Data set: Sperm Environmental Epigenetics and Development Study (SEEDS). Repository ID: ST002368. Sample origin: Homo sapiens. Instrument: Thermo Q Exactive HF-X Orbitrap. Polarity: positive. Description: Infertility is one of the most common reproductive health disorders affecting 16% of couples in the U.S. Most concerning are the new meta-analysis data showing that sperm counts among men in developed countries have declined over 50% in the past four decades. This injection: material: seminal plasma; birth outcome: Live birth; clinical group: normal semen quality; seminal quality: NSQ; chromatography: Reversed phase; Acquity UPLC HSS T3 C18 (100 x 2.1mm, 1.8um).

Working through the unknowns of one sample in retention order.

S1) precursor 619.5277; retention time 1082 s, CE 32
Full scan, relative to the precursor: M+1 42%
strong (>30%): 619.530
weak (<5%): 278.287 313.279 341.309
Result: Ion formula C37H72NaO5+; adduct and structure open. This scan alone may not settle the call.

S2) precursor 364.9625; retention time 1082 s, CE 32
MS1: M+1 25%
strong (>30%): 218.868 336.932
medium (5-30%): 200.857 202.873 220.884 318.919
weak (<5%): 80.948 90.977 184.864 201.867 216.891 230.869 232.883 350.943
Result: Reads as inorganic or metal-containing ion. Estimated probability 0.80.

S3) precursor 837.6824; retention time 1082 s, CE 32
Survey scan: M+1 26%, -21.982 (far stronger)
strong (>30%): 86.096 [C5H12N+] 146.982 [C2H5NaO4P+] 654.616 [C42H81NNaO2+] 778.610 [C44H86NNaO6P+ (C3H9N lost)] 837.687 [C47H95N2NaO6P+ precursor]
medium (5-30%): 71.073
weak (<5%): 83.085 93.070 95.086 392.391 614.634 632.634 654.354 778.941
Result: Probably SM 42:1;O2, C47H95N2O6P, as [M+Na]+. Estimated probability 0.84.
